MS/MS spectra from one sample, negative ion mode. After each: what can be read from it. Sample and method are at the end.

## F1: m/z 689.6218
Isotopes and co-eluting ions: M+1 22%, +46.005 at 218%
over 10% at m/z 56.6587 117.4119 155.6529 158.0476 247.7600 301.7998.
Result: Likely inorganic or metal-containing ion. This scan alone may not settle the call. (p = 0.78). Retention time: 8.2 min. Energy setting: 40.

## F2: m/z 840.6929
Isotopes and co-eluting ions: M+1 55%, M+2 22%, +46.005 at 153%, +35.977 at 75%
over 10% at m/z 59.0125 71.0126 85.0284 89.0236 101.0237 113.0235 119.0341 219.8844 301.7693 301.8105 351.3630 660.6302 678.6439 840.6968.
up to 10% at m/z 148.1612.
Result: Main product ions: 660.6302 C43H82NO3-, 119.0341 C4H7O4-, 101.0237 C4H5O3-, 89.0236 C3H5O3-. Tentative composition C49H94NO9-. Retention time: 8.2 min. Energy setting: 40.

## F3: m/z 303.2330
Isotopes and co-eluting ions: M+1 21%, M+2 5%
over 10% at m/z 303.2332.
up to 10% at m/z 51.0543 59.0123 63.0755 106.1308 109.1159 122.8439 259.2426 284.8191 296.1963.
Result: Precursor loses CO2 to 259.2426. Tentative composition C20H31O2-. Retention time: 8.2 min. Energy setting: 40.

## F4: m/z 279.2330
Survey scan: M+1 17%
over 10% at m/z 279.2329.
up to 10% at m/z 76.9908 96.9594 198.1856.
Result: Tentative composition C18H31O2-. May be an in-source fragment. Retention time: 8.2 min. Energy setting: 40.

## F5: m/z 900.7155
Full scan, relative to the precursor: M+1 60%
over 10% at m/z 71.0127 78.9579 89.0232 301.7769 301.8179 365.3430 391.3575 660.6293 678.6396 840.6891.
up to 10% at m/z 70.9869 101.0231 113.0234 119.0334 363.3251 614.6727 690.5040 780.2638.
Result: Fragments: 660.6293 C43H82NO3-, 391.3575 C26H47O2-, 365.3430 C24H45O2-. Ion formula C51H98NO11-; adduct and structure open. Retention time: 8.2 min. Energy setting: 40.

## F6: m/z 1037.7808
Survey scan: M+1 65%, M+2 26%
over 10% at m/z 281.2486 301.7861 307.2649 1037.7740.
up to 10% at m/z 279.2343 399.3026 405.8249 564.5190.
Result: Peaks explained: 399.3026 C23H44O3P-, 281.2486 C18H33O2-. [M-H]- of C60H111O11P; a weak lead is CCCCCC=CCC=CCCCCCCCCCC(=O)OC(COC(=O)CCCCCCCCCCCCCCC)COP(=O)(O)OCC(CO)OC(=O)CCCCCCCC=CCCCCCCCC or something close to it. Likely class: Glycerophospholipids. (p = 0.52). Retention time: 8.2 min. Energy setting: 40.
Ranked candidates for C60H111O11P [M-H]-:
CCCCCC=CCC=CCCCCCCCCCC(=O)OCC(COP(=O)(O)OCC(CO)OC(=O)CCCCCCCCCCCCCCC)OC(=O)CCCCCCCC=CCCCCCCCC: 0.13
CCCCCC=CCC=CCCCCCCCCCC(=O)OC(COC(=O)CCCCCCCC=CCCCCCCCC)COP(=O)(O)OCC(CO)OC(=O)CCCCCCCCCCCCCCC: 0.12
CCCCCCCCC=CCCCCCCCC(=O)OCC(COP(=O)(O)OCC(CO)OC(=O)CCCCCCCC=CCCCCCCCC)OC(=O)CCCCCCCC=CCCCCCCCC: 0.07
CCCCCC=CCC=CCCCCCCCCCC(=O)OC(COC(=O)CCCCCCCCCCCCCCC)COP(=O)(O)OCC(CO)OC(=O)CCCCCCCC=CCCCCCCCC: 0.06
CCCCCC=CCC=CCCCCCCCCCC(=O)OC(COC(=O)CCCCCCCCCC=CCCCCCCCC)COP(=O)(O)OCC(CO)OC(=O)CCCCCCCCCCCCC: 0.05
something else: 0.57

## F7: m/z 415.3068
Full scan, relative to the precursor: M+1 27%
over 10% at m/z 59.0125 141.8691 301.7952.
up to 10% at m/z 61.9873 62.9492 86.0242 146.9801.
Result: Tentative composition C23H43O6-. This scan alone may not settle the call. Retention time: 8.2 min. Energy setting: 40.

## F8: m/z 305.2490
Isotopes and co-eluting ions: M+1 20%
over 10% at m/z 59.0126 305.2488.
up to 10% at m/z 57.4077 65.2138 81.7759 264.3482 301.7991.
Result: Tentative composition C20H33O2-. May be an in-source fragment. Retention time: 8.3 min. Energy setting: 40.

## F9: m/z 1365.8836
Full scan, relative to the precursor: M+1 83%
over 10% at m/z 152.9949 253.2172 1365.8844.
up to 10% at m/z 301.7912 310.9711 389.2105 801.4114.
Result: A weak lead: CL 64:4, C73H134O17P2, [M+Na-2H]-. This ion alone may not settle the call. (p = 0.56). Retention time: 8.3 min. Energy setting: 40.

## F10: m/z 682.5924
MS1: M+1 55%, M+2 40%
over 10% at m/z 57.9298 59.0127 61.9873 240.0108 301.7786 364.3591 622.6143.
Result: Likely inorganic or metal-containing ion. This scan alone may not settle the call. (p = 0.78). Retention time: 8.3 min. Energy setting: 40.

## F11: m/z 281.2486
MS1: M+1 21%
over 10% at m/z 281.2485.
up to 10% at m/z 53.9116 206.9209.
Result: Tentative composition C18H33O2-. This scan alone may not settle the call. Retention time: 8.3 min. Energy setting: 40.

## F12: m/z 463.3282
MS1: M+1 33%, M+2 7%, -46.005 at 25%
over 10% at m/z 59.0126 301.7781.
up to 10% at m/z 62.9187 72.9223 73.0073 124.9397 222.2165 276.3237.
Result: Tentative composition C24H47O8-. This scan alone may not settle the call. Retention time: 8.3 min. Energy setting: 40.

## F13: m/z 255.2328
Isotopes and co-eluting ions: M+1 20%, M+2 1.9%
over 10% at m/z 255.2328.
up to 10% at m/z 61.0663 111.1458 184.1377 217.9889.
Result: Tentative composition C16H31O2-. May be an in-source fragment. Retention time: 8.3 min. Energy setting: 40.

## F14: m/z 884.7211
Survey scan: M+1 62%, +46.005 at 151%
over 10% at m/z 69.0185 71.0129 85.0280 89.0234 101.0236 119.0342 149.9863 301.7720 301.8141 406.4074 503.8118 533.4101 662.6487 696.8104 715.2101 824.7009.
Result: Ion formula C51H98NO10-; adduct and structure open. This scan alone may not settle the call. Retention time: 8.4 min. Energy setting: 40.

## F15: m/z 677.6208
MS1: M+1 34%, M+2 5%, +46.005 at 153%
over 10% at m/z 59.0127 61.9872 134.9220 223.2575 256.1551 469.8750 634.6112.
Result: Likely inorganic or metal-containing ion. This scan alone may not settle the call. (p = 0.78). Retention time: 8.4 min. Energy setting: 40.

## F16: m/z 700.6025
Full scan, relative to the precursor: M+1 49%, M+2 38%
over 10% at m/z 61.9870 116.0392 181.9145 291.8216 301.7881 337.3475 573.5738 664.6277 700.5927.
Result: Ion formula C42H83ClNO4-; adduct and structure open. This ion alone may not settle the call. Retention time: 8.4 min. Energy setting: 40.

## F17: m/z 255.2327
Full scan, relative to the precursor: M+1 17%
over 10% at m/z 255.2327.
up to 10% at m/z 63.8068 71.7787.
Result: Tentative composition C16H31O2-. This scan alone may not settle the call. Retention time: 8.4 min. Energy setting: 40.

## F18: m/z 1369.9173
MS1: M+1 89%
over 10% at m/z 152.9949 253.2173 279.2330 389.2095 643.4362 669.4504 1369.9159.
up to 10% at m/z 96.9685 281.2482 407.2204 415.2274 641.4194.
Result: Assigned ions: 415.2274 C28H31O3-, 389.2095 C19H34O6P-, 279.2330 C18H31O2-, 253.2173 C16H29O2-, 152.9949 C3H6O5P-, 96.9685 H2O4P-. Likely formula C75H136O17P2 ([M-H]-, ion C75H135O17P2-). Likely class: Glycerophospholipids. (p = 0.72). Retention time: 8.4 min. Energy setting: 40.

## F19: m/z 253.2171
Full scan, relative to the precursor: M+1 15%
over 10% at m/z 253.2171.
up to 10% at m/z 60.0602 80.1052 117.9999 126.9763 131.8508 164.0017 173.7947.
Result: Tentative composition C16H29O2-. This scan alone may not settle the call. Retention time: 8.4 min. Energy setting: 40.

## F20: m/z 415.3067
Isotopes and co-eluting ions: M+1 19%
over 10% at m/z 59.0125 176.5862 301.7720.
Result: Tentative composition C23H43O6-. Retention time: 8.4 min. Energy setting: 40.

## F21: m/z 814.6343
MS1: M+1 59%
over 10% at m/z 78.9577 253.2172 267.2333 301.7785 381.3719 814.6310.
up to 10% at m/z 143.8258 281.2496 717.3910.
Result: Main product ions: 381.3719 C25H49O2-, 267.2333 C17H31O2-, 253.2172 C16H29O2-. Likely formula C46H90NO8P ([M-H]-, ion C46H89NO8P-). Likely class: Glycerophospholipids. (p = 0.76). Retention time: 8.4 min. Energy setting: 40.

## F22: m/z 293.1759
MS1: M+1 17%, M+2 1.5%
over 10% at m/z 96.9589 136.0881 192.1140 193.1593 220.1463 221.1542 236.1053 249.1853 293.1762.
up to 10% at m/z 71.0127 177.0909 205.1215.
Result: Precursor loses CO2 to 249.1853. Ranked ion formulas (unconfirmed): C17H25O4- (score 0.92, explains 54%). If C17H25O4-: fragment formulas: 221.1542 C14H21O2-, 193.1593 C13H21O-. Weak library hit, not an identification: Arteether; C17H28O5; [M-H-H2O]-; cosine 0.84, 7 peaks. Retention time: 8.4 min. Energy setting: 40.

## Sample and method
Organism or sample type: Homo sapiens; Rickettsia parkeri
Mass spectrometer: Thermo Q Exactive HF hybrid Orbitrap
Study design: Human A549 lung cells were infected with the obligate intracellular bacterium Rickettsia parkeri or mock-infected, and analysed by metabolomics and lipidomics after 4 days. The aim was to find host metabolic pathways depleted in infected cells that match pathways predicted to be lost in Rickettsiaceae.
Sample: material: A549 cells; treatment: Rickettsia parkeri infection; time: 4 days; strain: A549
Dataset: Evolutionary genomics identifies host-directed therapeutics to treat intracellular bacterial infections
